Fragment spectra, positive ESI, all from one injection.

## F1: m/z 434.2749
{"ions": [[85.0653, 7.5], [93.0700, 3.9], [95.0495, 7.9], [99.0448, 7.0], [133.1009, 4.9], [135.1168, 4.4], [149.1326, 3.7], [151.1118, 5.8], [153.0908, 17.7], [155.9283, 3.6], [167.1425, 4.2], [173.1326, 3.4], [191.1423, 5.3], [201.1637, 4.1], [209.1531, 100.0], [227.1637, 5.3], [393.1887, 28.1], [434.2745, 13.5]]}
Likely formula C21H36O8 ([M+NH4]+, ion C21H40NO8+). (p = 0.72). Retention time: 282 s.
Fragment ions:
434.2745 C21H40NO8+ (precursor)
227.1637 C13H23O3+
209.1531 C13H21O2+
201.1637 C15H21+
191.1423 C13H19O+
167.1425 C11H19O+
153.0908 C9H13O2+
151.1118 C10H15O+
135.1168 C10H15+
133.1009 C10H13+
99.0448 C5H7O2+
95.0495 C6H7O+
85.0653 C5H9O+

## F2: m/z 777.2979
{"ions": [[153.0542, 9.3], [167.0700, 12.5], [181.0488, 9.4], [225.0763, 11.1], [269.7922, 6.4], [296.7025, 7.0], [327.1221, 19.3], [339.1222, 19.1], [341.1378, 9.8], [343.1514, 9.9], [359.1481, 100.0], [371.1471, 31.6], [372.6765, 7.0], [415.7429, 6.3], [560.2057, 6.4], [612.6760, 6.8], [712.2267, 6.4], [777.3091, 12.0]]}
Best ion formula, uncertain: C36H50NaO17+. This scan alone may not settle the call. (p = 0.61). Retention time: 307 s.
Fragment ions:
371.1471 C19H24NaO6+
343.1514 C18H24NaO5+
225.0763 C11H13O5+
181.0488 C9H9O4+
167.0700 C9H11O3+
153.0542 C8H9O3+

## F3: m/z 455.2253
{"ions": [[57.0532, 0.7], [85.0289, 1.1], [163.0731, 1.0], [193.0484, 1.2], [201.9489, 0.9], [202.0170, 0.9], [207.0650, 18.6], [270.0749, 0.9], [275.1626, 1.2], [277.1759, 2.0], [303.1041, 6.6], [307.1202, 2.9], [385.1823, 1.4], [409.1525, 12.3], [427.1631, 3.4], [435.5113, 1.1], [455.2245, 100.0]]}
Likely formula C21H36O9 ([M+Na]+, ion C21H36NaO9+). (p = 0.90). Retention time: 281 s.
Fragment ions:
455.2245 C21H36NaO9+ (precursor)
385.1823 C17H30NaO8+ (loss of C4H6O)
303.1041 C11H20NaO8+ (loss of C10H16O)
275.1626 C15H24NaO3+ (loss of C6H12O6)
207.0650 C11H11O4+
163.0731 C8H12NaO2+
85.0289 C4H5O2+

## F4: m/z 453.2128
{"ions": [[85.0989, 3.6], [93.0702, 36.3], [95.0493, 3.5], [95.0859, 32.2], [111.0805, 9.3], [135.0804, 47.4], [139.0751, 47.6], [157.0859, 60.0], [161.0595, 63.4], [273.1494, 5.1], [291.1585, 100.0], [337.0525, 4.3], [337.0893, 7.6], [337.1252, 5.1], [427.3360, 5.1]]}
Best ion formula, uncertain: C23H33O9+. This scan alone may not settle the call. (p = 0.84). Retention time: 333 s.
Fragment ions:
291.1585 C17H23O4+ (loss of C6H10O5)
273.1494 C17H21O3+ (loss of C6H12O6)
161.0595 C10H9O2+
157.0859 C8H13O3+
139.0751 C8H11O2+
135.0804 C9H11O+
111.0805 C7H11O+
95.0859 C7H11+
93.0702 C7H9+

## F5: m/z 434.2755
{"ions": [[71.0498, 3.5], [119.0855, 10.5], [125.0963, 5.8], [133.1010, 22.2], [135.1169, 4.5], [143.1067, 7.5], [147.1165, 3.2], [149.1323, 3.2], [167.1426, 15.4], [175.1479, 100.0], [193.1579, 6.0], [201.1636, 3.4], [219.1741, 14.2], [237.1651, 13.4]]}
Likely formula C21H36O8 ([M+NH4]+, ion C21H40NO8+). This ion alone may not settle the call. (p = 0.80). Retention time: 306 s.
Fragment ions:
237.1651 C18H21+ (loss of C3H19NO8)
219.1741 C15H23O+
193.1579 C13H21O+
175.1479 C13H19+
167.1426 C11H19O+
143.1067 C8H15O2+
135.1169 C10H15+
133.1010 C10H13+
125.0963 C8H13O+
119.0855 C9H11+

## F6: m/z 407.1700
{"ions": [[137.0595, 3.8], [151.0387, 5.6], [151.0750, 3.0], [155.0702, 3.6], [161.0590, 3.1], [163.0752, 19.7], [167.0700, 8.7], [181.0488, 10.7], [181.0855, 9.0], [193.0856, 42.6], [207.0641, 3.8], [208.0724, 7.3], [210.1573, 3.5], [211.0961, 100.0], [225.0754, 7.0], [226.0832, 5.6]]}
Tentatively COc1cc(CCCO)ccc1OC(CO)C(=O)c1cc(OC)c(O)c(OC)c1 or a related isomer (C21H26O8, [M+H]+). (p = 0.51). Retention time: 274 s.
Fragment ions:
225.0754 C11H13O5+ (loss of C10H14O3)
211.0961 C11H15O4+ (loss of C10H12O4)
193.0856 C11H13O3+
181.0855 C10H13O3+
181.0488 C9H9O4+
167.0700 C9H11O3+
163.0752 C10H11O2+
151.0387 C8H7O3+
Possible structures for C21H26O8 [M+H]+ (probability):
COc1cc(CCCO)ccc1OC(CO)C(=O)c1cc(OC)c(O)c(OC)c1: 0.26
other: 0.74

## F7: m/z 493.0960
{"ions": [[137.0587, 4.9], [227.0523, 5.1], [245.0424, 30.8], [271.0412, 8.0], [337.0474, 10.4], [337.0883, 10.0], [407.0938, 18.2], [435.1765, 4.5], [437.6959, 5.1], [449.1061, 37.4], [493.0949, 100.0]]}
Likely formula C20H22O13 ([M+Na]+, ion C20H22NaO13+). (p = 0.89). Retention time: 327 s.
Fragment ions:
493.0949 C20H22NaO13+ (precursor)
449.1061 C19H22NaO11+ (loss of CO2)
407.0938 C17H20NaO10+ (loss of C3H2O3)
337.0883 C14H18NaO8+ (loss of C6H4O5)
245.0424 C11H10NaO5+
227.0523 C8H12NaO6+

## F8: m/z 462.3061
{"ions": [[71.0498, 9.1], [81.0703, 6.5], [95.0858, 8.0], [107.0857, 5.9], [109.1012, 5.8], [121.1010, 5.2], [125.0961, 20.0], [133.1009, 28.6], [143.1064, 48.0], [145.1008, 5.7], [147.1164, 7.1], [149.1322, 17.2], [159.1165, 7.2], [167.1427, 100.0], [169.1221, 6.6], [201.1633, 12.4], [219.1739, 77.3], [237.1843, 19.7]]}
Likely formula C23H40O8 ([M+NH4]+, ion C23H44NO8+). (p = 0.81). Retention time: 305 s.
Fragment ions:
237.1843 C15H25O2+
219.1739 C15H23O+
201.1633 C15H21+
169.1221 C10H17O2+
167.1427 C11H19O+
159.1165 C12H15+
149.1322 C11H17+
147.1164 C11H15+
145.1008 C11H13+
143.1064 C8H15O2+
133.1009 C10H13+
125.0961 C8H13O+
121.1010 C9H13+
109.1012 C8H13+
107.0857 C8H11+
95.0858 C7H11+
81.0703 C6H9+
71.0498 C4H7O+

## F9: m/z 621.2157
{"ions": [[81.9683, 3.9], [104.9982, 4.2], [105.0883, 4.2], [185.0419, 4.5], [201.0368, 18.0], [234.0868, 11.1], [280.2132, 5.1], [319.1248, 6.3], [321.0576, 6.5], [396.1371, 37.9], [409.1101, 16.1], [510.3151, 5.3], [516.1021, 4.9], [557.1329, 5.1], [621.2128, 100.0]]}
Best ion formula, uncertain: C28H38NaO14+. This scan alone may not settle the call. (p = 0.81). Retention time: 274 s.
Fragment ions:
621.2128 C28H38NaO14+ (precursor)
409.1101 C17H22NaO10+
321.0576 C13H14NaO8+
319.1248 C10H23O11+
234.0868 C11H15NaO4+•
201.0368 C6H10NaO6+
185.0419 C6H10NaO5+

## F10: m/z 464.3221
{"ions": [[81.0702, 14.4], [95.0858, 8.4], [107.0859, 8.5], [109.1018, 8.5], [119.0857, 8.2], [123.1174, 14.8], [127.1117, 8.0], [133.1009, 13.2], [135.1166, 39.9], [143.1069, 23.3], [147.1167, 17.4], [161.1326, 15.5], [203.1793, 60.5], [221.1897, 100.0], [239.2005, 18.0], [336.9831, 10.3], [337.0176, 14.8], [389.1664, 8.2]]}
Likely formula C23H42O8 ([M+NH4]+, ion C23H46NO8+). (p = 0.87). Retention time: 314 s.
Fragment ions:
239.2005 C15H27O2+
221.1897 C15H25O+
203.1793 C15H23+
161.1326 C12H17+
147.1167 C11H15+
143.1069 C8H15O2+
135.1166 C10H15+
133.1009 C10H13+
127.1117 C8H15O+
123.1174 C9H15+
119.0857 C9H11+
109.1018 C8H13+
107.0859 C8H11+
95.0858 C7H11+
81.0702 C6H9+

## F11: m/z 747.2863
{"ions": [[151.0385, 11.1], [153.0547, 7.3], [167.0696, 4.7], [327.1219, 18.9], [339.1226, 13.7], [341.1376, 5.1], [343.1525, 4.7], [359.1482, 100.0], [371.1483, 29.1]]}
Best ion formula, uncertain: C37H47O16+. (p = 0.73). Retention time: 308 s.
Fragment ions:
371.1483 C21H23O6+
359.1482 C20H23O6+
343.1525 C20H23O5+
341.1376 C20H21O5+
339.1226 C20H19O5+
327.1219 C19H19O5+
167.0696 C9H11O3+
153.0547 C8H9O3+
151.0385 C8H7O3+

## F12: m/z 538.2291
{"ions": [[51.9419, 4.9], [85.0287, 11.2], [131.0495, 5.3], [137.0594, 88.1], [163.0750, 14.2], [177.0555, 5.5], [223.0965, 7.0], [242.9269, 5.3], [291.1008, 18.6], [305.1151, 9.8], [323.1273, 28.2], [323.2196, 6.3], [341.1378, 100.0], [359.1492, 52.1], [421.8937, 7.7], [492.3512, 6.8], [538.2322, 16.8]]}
Tentatively Matairesinoside, COc1cc(CC2COC(=O)C2Cc2ccc(OC3OC(CO)C(O)C(O)C3O)c(OC)c2)ccc1O or a related isomer (C26H32O11, [M+NH4]+). Likely class: Lignan glycosides. (p = 0.52). Retention time: 303 s.
Fragment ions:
538.2322 C26H36NO11+ (precursor)
359.1492 C20H23O6+ (loss of C6H13NO5)
341.1378 C20H21O5+ (loss of C6H15NO6)
291.1008 C19H15O3+
223.0965 C12H15O4+
177.0555 C10H9O3+
163.0750 C10H11O2+
137.0594 C8H9O2+
131.0495 C9H7O+
85.0287 C4H5O2+
Possible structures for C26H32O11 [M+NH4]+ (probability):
Matairesinoside, COc1cc(CC2COC(=O)C2Cc2ccc(OC3OC(CO)C(O)C(O)C3O)c(OC)c2)ccc1O: 0.52
Styraxlignolide d, COc1cc(CC2C(=O)OCC2Cc2ccc(OC3OC(CO)C(O)C(O)C3O)c(OC)c2)ccc1O: 0.08
other: 0.40

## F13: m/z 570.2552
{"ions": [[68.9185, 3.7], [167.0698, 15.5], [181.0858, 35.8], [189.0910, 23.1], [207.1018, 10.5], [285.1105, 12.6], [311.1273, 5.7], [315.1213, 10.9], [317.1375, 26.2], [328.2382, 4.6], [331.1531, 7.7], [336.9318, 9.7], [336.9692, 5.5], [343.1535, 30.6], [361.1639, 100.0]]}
Tentatively COc1cc(C2Oc3c(OC)cc(CCCO)cc3C2COC2OC(CO)C(O)C(O)C2O)cc(OC)c1O or a related isomer (C27H36O12, [M+NH4]+). Likely class: 2-arylbenzofuran flavonoids. (p = 0.52). Retention time: 267 s.
Fragment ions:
361.1639 C20H25O6+
343.1535 C20H23O5+
331.1531 C19H23O5+
317.1375 C18H21O5+
311.1273 C19H19O4+
207.1018 C12H15O3+
189.0910 C12H13O2+
181.0858 C10H13O3+
167.0698 C9H11O3+

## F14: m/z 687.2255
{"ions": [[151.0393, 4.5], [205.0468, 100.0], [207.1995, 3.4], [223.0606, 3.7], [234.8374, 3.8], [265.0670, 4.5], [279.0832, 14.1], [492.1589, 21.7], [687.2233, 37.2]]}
Best ion formula, uncertain: C32H40NaO15+. (p = 0.53). Retention time: 269 s.
Fragment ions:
687.2233 C32H40NaO15+ (precursor)
492.1589 C22H29NaO11+•
279.0832 C12H16NaO6+
205.0468 C9H10NaO4+
151.0393 C8H7O3+

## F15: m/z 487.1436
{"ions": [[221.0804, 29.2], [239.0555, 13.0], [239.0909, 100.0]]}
Ranked ion formulas (unconfirmed): C21H27O13+ (100% of fragment height); C25H29O6P2+ (100% of fragment height). Under C21H27O13+: main product ions: 239.0909 C12H15O5+, 239.0555 C11H11O6+, 221.0804 C12H13O4+. Retention time: 275 s.

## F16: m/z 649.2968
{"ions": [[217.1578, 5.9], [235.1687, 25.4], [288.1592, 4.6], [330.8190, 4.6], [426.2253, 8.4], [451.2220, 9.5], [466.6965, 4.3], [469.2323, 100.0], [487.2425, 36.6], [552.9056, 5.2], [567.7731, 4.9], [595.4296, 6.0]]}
Mass differences fit C6H10O5 to 487.2425, C6H12O6 to 469.2323. Ranked ion formulas (unconfirmed): C32H45N2O12+ (74% of fragment height). Retention time: 301 s.

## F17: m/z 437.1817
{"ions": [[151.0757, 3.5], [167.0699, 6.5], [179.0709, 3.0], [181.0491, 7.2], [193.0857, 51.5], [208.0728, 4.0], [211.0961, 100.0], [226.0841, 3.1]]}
Likely formula C22H28O9 ([M+H]+, ion C22H29O9+). (p = 0.86). Retention time: 318 s.
Fragment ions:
211.0961 C11H15O4+
193.0857 C11H13O3+
181.0491 C9H9O4+
167.0699 C9H11O3+

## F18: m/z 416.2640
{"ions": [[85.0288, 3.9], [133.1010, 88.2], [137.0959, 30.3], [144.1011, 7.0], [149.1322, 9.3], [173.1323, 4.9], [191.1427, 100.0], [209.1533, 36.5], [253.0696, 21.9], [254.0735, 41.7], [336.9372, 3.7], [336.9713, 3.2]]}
Likely formula C21H34O7 ([M+NH4]+, ion C21H38NO7+). (p = 0.71). Retention time: 281 s.
Fragment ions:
209.1533 C13H21O2+
191.1427 C13H19O+
173.1323 C13H17+
149.1322 C11H17+
137.0959 C9H13O+
133.1010 C10H13+

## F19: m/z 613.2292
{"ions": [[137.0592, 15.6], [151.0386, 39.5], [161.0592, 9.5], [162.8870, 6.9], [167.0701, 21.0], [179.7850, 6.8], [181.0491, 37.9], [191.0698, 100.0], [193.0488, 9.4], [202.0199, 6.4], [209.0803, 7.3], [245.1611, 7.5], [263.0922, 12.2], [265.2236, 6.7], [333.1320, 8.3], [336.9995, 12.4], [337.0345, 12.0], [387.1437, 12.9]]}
Likely formula C32H36O12 ([M+H]+, ion C32H37O12+). Likely class: Furanoid lignans. (p = 0.89). Retention time: 318 s.
Fragment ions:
387.1437 C21H23O7+
333.1320 C18H21O6+
263.0922 C14H15O5+
209.0803 C11H13O4+
193.0488 C10H9O4+
191.0698 C11H11O3+
181.0491 C9H9O4+
167.0701 C9H11O3+
161.0592 C10H9O2+
151.0386 C8H7O3+
137.0592 C8H9O2+

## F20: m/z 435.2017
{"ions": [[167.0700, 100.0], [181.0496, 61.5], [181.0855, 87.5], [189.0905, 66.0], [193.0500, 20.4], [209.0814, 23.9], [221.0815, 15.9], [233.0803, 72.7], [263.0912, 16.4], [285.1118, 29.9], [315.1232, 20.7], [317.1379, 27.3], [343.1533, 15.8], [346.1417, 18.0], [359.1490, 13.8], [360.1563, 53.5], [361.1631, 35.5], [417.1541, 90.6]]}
Likely formula C23H30O8 ([M+H]+, ion C23H31O8+). (p = 0.74). Retention time: 271 s.
Fragment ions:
361.1631 C20H25O6+ (loss of C3H6O2)
360.1563 C20H24O6+•
359.1490 C20H23O6+ (loss of C3H8O2)
346.1417 C19H22O6+•
343.1533 C20H23O5+ (loss of C3H8O3)
317.1379 C18H21O5+ (loss of C5H10O3)
315.1232 C18H19O5+ (loss of C5H12O3)
285.1118 C17H17O4+ (loss of C6H14O4)
263.0912 C14H15O5+ (loss of C9H16O3)
233.0803 C13H13O4+
221.0815 C12H13O4+
209.0814 C11H13O4+
193.0500 C10H9O4+
189.0905 C12H13O2+
181.0855 C10H13O3+
181.0496 C9H9O4+
167.0700 C9H11O3+

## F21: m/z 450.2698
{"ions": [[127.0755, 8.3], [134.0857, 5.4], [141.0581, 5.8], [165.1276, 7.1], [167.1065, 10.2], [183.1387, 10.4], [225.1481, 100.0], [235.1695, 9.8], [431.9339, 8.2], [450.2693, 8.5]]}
Likely formula C21H36O9 ([M+NH4]+, ion C21H40NO9+). This scan alone may not settle the call. (p = 0.85). Retention time: 255 s.
Fragment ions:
450.2693 C21H40NO9+ (precursor)
235.1695 C15H23O2+
225.1481 C13H21O3+
183.1387 C11H19O2+
167.1065 C10H15O2+
165.1276 C11H17O+
127.0755 C7H11O2+

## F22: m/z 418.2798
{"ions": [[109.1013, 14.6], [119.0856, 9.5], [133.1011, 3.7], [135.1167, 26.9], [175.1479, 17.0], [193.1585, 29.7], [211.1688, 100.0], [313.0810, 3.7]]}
Likely formula C21H36O7 ([M+NH4]+, ion C21H40NO7+). (p = 0.89). Retention time: 289 s.
Fragment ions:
211.1688 C13H23O2+
193.1585 C13H21O+
175.1479 C13H19+
135.1167 C10H15+
119.0856 C9H11+
109.1013 C8H13+

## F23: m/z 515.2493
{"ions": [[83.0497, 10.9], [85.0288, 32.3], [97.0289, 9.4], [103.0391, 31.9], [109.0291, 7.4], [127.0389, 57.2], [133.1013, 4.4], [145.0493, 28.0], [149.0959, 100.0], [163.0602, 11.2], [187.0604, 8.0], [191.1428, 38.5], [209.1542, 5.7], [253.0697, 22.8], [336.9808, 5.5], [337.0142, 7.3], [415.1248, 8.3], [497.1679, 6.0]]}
Likely formula C25H38O11 ([M+H]+, ion C25H39O11+). This scan alone may not settle the call. (p = 0.80). Retention time: 303 s.
Fragment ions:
415.1248 C18H23O11+ (loss of C7H16)
253.0697 C12H13O6+
209.1542 C13H21O2+
191.1428 C13H19O+
187.0604 C8H11O5+
163.0602 C6H11O5+
149.0959 C10H13O+
145.0493 C6H9O4+
133.1013 C10H13+
127.0389 C6H7O3+
109.0291 C6H5O2+
103.0391 C4H7O3+
97.0289 C5H5O2+
85.0288 C4H5O2+
83.0497 C5H7O+
Possible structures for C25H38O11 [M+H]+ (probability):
CC1=CC(=O)CC(C)(C)C1C=CC(C)OC1OC(CO)C(O)C(OC(=O)CC(C)(O)CC(=O)O)C1O (in silico): 0.09
CC1=CC(=O)CC(C)(C)C1C=CC(C)OC1OC(COC(=O)CC(C)(O)CC(=O)O)C(O)C(O)C1O (in silico): 0.03
other: 0.88

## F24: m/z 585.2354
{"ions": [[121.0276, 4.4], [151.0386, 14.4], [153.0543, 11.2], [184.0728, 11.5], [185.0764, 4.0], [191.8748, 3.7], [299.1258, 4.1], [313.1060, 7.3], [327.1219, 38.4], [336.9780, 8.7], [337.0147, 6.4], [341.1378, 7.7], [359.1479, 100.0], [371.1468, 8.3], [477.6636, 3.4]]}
Likely formula C31H36O11 ([M+H]+, ion C31H37O11+). (p = 0.77). Retention time: 305 s.
Fragment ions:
359.1479 C20H23O6+
341.1378 C20H21O5+
327.1219 C19H19O5+
313.1060 C18H17O5+
184.0728 C9H12O4+•
153.0543 C8H9O3+
151.0386 C8H7O3+
121.0276 C7H5O2+

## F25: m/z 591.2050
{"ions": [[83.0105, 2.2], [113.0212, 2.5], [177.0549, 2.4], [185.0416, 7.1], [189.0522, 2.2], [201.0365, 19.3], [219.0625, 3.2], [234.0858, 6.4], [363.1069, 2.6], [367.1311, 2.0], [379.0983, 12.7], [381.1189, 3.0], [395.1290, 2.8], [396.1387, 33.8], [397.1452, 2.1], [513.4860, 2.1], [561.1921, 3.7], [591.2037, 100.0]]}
Best ion formula, uncertain: C27H36NaO13+. (p = 0.82). Retention time: 275 s.
Fragment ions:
591.2037 C27H36NaO13+ (precursor)
561.1921 C26H34NaO12+ (loss of CH2O)
396.1387 C17H25NaO9+•
381.1189 C18H21O9+
234.0858 C11H15NaO4+•
219.0625 C10H12NaO4+
201.0365 C6H10NaO6+
189.0522 C9H10NaO3+
185.0416 C6H10NaO5+
177.0549 C10H9O3+
113.0212 C3H6NaO3+
83.0105 C2H4NaO2+

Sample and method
Source: Aloiampelos ciliaris
Acquired on: Orbitrap Fusion
Material: stem
Setting: botanical garden, adult live plants
Data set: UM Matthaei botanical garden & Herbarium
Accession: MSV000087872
